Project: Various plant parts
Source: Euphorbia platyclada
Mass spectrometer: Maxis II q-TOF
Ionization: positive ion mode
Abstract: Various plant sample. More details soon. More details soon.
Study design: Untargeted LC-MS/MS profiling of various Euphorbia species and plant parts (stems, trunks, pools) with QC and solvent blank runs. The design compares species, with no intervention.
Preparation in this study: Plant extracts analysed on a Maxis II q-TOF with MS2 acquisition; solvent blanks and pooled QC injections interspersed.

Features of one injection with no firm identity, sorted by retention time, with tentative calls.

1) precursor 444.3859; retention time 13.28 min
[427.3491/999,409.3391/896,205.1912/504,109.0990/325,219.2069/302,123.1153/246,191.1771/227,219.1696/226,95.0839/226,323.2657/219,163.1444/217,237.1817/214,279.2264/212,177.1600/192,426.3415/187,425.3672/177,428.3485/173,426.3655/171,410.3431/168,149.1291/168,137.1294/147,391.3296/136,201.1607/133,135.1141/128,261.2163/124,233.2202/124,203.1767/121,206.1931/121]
Composition C29H50NO2+; not identified further. This scan alone may not settle the call. Much of the strong signal is not assigned to this ion.

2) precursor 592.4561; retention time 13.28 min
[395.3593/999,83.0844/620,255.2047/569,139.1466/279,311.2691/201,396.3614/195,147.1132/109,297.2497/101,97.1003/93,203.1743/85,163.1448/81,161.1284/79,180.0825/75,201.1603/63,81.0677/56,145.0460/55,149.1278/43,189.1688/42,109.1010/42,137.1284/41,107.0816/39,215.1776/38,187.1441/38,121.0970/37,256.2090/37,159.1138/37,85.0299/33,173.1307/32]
By mass alone: 139.1466 C10H19+, 97.1003 C7H13+, 83.0844 C6H11+. No confident formula. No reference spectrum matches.

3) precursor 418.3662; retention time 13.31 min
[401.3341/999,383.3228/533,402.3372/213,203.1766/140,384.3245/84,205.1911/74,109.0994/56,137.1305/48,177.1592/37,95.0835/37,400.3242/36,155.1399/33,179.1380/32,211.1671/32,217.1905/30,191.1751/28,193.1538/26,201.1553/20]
Best ion formula, uncertain: C27H48NO2+. This ion alone may not settle the call.

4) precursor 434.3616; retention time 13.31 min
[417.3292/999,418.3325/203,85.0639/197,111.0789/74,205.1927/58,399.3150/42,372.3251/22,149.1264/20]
Best ion formula, uncertain: C27H48NO3+.

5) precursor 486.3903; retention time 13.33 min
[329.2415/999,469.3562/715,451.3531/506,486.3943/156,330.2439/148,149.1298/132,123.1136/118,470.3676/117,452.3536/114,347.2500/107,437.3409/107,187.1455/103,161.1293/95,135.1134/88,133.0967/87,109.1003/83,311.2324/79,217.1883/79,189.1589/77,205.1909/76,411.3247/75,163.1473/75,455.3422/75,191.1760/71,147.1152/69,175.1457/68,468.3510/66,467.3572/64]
Best ion formula, uncertain: C31H52NO3+. This scan alone may not settle the call.

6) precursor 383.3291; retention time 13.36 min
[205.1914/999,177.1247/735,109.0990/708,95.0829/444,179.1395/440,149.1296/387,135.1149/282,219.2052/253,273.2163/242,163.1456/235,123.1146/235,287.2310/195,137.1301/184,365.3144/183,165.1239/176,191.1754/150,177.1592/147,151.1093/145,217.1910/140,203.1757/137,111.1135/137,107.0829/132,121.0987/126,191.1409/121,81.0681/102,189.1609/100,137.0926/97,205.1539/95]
Formula candidates: C22H43N2O3+ 0.14. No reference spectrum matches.

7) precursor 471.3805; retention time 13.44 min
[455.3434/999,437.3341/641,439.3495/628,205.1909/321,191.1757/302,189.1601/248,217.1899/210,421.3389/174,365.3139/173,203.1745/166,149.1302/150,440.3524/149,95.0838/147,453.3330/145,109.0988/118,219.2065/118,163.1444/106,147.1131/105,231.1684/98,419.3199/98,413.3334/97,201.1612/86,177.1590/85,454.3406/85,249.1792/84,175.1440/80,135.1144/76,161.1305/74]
Likely formula C31H50O3 ([M+H]+, ion C31H51O3+). Much of the strong signal is not assigned to this ion.

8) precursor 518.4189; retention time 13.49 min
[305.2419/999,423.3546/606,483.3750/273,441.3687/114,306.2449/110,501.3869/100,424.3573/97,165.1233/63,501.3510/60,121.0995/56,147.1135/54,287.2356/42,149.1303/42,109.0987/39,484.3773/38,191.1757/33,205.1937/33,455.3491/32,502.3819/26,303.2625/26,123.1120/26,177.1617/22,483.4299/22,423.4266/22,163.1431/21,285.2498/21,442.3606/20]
Composition C32H56NO4+; not identified further. This scan alone may not settle the call. Much of the strong signal is not assigned to this ion.

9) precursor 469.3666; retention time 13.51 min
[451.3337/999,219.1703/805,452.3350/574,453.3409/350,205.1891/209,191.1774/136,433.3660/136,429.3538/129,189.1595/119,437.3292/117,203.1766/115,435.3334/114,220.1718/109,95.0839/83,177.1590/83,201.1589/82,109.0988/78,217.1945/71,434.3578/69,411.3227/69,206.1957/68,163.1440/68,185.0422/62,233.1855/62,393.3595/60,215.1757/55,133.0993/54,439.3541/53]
Composition C31H49O3+; not identified further. May be an in-source fragment. Much of the strong signal is not assigned to this ion.

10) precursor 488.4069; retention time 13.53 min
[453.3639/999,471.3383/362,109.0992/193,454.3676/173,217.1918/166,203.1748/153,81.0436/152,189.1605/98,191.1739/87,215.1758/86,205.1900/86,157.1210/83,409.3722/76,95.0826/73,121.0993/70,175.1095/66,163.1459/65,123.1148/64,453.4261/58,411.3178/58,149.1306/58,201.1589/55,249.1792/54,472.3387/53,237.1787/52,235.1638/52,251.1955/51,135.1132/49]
Composition C31H54NO3+; not identified further. This scan alone may not settle the call.

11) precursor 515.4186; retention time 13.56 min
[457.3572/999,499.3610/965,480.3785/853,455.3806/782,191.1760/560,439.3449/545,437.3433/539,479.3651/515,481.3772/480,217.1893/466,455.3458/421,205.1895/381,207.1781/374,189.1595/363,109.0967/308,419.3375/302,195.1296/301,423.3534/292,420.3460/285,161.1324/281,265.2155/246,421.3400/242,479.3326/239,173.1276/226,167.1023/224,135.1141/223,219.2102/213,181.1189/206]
Losses from the precursor: H2O + NH3 to 480.3785. No confident formula. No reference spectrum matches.

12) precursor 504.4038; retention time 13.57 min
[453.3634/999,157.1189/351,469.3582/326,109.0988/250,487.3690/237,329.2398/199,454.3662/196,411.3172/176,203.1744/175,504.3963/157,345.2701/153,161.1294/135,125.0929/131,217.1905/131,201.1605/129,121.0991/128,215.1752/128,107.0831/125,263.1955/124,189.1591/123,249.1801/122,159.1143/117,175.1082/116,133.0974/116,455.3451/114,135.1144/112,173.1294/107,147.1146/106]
Composition C31H54NO4+; not identified further. Much of the strong signal is not assigned to this ion.

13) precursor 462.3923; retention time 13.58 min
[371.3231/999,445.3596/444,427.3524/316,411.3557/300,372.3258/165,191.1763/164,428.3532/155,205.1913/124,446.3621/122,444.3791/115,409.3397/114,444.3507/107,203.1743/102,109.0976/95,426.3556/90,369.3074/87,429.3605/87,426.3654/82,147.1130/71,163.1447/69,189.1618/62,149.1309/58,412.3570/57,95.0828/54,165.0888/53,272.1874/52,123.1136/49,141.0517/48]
Best ion formula, uncertain: C29H52NO3+. This ion alone may not settle the call. Much of the strong signal is not assigned to this ion.

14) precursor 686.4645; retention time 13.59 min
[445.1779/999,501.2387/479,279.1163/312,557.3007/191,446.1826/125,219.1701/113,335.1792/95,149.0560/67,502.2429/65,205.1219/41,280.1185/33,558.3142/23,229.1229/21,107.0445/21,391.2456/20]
Likely formula C40H60O8 ([M+NH4]+, ion C40H64NO8+).

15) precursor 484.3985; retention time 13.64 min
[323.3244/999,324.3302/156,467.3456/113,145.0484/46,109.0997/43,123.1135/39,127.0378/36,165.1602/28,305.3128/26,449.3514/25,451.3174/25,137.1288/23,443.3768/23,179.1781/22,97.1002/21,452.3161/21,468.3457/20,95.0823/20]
Best ion formula, uncertain: C28H54NO5+. This ion alone may not settle the call. Much of the strong signal is not assigned to this ion.

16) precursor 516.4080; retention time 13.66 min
[439.3456/999,481.3612/585 C32H49O3+,499.3654/560,191.1764/514,421.3368/416,516.4033/316 C32H54NO4+ precursor,189.1596/246,440.3538/203 C29H46NO2+,205.1910/186,217.1929/174,149.1316/158,95.0826/156,203.1769/142,121.0999/124,422.3433/107 C29H44NO+,231.1698/97,457.3584/94,119.0820/93,109.0996/89 C8H13+,147.1154/88 C11H15+,163.1478/87 C12H19+,275.1912/87,123.1134/84,500.3687/83,482.3830/81,123.0816/80 C8H11O+,235.1618/78,482.3541/77]
Best ion formula, uncertain: C32H54NO4+. This scan alone may not settle the call. Estimated probability 0.67.

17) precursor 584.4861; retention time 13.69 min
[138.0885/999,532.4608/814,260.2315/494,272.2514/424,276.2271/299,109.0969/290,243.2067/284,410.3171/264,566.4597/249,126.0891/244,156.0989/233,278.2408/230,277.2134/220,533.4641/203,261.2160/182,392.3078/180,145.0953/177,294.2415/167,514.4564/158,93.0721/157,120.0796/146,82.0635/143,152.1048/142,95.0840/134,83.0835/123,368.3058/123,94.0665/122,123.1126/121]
Likely formula C34H65NO6 ([M+H]+, ion C34H66NO6+).

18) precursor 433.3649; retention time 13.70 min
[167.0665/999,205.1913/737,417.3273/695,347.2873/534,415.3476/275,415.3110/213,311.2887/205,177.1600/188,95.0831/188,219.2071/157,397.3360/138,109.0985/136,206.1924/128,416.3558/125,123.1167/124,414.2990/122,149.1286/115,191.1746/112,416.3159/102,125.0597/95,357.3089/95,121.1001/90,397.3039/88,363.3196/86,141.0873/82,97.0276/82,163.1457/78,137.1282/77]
Formula candidates: C23H49N2O5+ 0.32. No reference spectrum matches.

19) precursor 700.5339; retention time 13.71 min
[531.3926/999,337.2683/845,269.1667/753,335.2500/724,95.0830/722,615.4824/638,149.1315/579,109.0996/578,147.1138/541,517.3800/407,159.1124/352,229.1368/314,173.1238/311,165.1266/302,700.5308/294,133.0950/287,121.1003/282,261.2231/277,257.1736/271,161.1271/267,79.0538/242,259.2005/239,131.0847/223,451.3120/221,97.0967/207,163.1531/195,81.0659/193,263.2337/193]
By mass alone: 163.1531 C6H19N4O+. No confident formula. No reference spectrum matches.
